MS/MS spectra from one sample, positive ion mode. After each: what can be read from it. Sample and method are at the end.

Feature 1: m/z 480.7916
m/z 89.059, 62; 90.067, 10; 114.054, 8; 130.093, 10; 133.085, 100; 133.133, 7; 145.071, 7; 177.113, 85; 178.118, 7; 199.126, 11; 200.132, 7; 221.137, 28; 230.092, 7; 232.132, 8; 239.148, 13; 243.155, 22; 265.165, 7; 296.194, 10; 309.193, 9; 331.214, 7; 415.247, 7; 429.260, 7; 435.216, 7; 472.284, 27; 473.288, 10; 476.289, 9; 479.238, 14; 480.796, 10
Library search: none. No formula scored well. Fragments with one fitting formula: 133.133 C6H17N2O+, 89.059 C4H9O2+. Commonly read as 89.059 (polyethylene glycol unit), though other structures fit. Retention time: 205 s.

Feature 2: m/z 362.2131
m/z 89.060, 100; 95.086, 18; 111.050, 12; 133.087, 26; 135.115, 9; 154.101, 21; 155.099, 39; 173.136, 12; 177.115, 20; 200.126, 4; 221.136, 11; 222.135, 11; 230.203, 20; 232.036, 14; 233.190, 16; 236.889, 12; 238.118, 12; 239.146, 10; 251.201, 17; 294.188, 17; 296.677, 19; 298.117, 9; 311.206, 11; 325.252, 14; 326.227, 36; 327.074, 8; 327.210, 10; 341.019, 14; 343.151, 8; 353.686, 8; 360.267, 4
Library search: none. No formula scored well. Fragments with one fitting formula: 95.086 C7H11+, 89.060 C4H9O2+. Commonly read as 89.060 (polyethylene glycol unit), though other structures fit. Retention time: 191 s.

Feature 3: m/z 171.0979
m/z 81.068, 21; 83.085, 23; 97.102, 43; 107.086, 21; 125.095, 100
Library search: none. No formula scored well. Fragments with one fitting formula: 107.086 C8H11+, 97.102 C7H13+. Retention time: 190 s.

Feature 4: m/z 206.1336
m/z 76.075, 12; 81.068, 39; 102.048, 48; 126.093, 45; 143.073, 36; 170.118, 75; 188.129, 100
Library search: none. No formula scored well. Fragments with one fitting formula: 76.075 C3H10NO+. Retention time: 247 s.

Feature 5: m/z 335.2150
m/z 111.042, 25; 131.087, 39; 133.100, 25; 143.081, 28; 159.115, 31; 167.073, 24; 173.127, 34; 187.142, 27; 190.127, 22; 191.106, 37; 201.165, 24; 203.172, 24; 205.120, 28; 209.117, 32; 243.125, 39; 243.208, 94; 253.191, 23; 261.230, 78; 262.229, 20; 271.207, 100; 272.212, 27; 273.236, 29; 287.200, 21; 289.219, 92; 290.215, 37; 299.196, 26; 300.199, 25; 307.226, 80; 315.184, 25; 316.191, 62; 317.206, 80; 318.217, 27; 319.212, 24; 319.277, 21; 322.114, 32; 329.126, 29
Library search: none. No formula scored well. Losses from the precursor: H2O to 317.206, 2 H2O to 299.196, C5H8O4 to 203.172. Retention time: 271 s.

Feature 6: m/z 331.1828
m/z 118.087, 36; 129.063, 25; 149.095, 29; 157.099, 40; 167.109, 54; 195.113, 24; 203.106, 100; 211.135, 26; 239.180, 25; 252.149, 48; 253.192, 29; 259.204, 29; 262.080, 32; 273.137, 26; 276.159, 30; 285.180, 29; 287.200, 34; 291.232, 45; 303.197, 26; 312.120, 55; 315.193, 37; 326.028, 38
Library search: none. No formula scored well. Losses from the precursor: CH2O2 to 285.180. Fragments with one fitting formula: 118.087 C5H12NO2+. Retention time: 264 s.

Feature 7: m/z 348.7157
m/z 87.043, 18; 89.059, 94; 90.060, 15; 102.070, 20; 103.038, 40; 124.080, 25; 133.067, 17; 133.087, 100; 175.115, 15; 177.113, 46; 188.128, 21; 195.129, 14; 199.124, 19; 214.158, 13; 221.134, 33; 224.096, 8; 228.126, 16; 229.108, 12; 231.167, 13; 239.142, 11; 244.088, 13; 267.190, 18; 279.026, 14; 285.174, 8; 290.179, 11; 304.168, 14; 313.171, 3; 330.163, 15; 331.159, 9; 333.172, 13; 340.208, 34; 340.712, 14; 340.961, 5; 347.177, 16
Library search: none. No formula scored well. Fragments with one fitting formula: 103.038 C4H7O3+, 89.059 C4H9O2+, 87.043 C4H7O2+. Commonly read as 89.059 (polyethylene glycol unit), though other structures fit. Retention time: 186 s.

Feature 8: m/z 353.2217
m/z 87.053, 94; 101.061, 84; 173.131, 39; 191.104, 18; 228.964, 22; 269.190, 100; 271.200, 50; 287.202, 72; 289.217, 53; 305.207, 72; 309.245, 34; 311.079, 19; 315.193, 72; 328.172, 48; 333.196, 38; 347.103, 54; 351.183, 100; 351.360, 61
Tentative composition C20H31O5+. The selected precursor is its M+2 isotope peak. Retention time: 252 s.

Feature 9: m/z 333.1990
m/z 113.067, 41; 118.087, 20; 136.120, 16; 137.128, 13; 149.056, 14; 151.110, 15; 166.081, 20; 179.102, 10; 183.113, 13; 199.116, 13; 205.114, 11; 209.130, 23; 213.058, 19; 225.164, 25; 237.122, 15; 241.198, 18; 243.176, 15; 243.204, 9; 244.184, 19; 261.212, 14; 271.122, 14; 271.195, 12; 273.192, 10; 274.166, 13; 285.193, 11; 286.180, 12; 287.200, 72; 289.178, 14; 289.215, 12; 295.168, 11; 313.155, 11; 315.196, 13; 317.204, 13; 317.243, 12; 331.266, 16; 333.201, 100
Tentative composition C20H27O4+. The selected precursor is its M+2 isotope peak. Retention time: 279 s.

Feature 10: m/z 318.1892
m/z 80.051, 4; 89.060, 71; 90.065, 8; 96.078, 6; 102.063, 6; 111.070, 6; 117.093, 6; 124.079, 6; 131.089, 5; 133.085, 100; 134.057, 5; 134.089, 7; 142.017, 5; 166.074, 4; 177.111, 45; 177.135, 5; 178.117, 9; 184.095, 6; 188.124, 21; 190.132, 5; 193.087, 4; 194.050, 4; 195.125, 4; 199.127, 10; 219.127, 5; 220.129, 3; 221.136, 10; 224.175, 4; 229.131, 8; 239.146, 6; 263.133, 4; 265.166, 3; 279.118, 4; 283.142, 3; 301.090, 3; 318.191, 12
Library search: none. Ranked ion formulas (unconfirmed): C15H28NO6+ (57% of fragment height). Fragments with one fitting formula: 117.093 C6H13O2+, 89.060 C4H9O2+. Commonly read as 89.060 (polyethylene glycol unit), though other structures fit. Retention time: 181 s.

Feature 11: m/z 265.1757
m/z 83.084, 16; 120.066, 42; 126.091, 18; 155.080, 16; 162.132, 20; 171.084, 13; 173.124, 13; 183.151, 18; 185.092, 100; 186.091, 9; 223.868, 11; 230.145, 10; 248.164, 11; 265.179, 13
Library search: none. Ranked ion formulas (unconfirmed): C11H25N2O5+ (43% of fragment height). Fragments with one fitting formula: 83.084 C6H11+. Retention time: 244 s.

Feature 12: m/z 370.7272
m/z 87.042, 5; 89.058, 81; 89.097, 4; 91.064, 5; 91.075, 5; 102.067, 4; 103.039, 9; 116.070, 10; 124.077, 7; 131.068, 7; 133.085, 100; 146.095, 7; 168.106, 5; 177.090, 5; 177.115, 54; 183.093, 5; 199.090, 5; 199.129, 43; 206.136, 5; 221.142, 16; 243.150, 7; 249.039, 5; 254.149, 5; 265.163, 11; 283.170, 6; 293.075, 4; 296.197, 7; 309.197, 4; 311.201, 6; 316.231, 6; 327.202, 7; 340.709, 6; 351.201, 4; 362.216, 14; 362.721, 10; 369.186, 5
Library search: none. No formula scored well. Fragments with one fitting formula: 116.070 C5H10NO2+, 91.075 C4H11O2+, 89.058 C4H9O2+. Commonly read as 89.058 (polyethylene glycol unit), though other structures fit. Retention time: 189 s.

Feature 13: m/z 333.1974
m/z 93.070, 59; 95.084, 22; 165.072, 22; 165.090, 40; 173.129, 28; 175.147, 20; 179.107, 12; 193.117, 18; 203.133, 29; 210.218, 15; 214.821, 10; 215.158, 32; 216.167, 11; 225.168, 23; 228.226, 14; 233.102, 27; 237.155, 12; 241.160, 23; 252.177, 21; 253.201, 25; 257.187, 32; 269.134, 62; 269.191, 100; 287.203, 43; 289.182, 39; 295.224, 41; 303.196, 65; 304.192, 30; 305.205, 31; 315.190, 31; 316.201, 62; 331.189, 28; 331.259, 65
Tentative composition C20H27O4+. The selected precursor is its M+2 isotope peak. Retention time: 266 s.

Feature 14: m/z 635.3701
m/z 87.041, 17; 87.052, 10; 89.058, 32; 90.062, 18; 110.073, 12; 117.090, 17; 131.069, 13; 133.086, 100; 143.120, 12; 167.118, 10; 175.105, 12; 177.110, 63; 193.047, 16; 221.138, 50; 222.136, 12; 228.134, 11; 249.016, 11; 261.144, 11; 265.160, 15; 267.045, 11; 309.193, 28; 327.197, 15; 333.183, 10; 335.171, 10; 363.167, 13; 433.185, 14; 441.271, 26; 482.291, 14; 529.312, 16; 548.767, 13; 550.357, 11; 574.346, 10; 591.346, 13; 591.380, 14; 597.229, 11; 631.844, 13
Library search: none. No formula scored well. Losses from the precursor: CO2 to 591.380. Fragments with one fitting formula: 89.058 C4H9O2+. Commonly read as 89.058 (polyethylene glycol unit), though other structures fit. Retention time: 182 s.

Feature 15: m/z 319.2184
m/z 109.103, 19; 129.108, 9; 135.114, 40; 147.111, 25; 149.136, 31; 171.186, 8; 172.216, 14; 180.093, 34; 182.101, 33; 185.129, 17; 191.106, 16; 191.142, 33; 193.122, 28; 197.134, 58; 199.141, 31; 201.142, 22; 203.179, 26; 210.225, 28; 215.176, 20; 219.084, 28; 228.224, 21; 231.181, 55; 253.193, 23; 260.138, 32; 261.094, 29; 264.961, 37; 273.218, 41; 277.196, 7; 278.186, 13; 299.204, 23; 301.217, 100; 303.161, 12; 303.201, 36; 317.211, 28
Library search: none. No formula scored well. Fragments with one fitting formula: 171.186 C10H23N2+, 147.111 C6H15N2O2+, 109.103 C8H13+. Retention time: 258 s.

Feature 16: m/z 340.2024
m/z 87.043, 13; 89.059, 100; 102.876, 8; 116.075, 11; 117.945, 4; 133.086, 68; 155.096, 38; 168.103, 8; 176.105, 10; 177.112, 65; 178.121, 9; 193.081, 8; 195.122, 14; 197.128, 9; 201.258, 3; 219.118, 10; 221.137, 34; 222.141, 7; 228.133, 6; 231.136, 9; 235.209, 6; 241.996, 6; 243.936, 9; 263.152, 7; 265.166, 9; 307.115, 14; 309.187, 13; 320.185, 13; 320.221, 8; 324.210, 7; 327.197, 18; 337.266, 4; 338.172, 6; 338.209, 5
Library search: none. No formula scored well. Fragments with one fitting formula: 89.059 C4H9O2+, 87.043 C4H7O2+. Commonly read as 89.059 (polyethylene glycol unit), though other structures fit. Retention time: 186 s.

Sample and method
Species: Homo sapiens
Acquired on: maXis
Preparation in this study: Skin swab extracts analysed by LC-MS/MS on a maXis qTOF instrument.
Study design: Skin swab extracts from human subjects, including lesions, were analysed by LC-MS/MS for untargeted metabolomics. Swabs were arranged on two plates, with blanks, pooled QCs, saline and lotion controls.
Material: skin swab extract
Project: skin swabs
Keywords: skin swabs, lesions
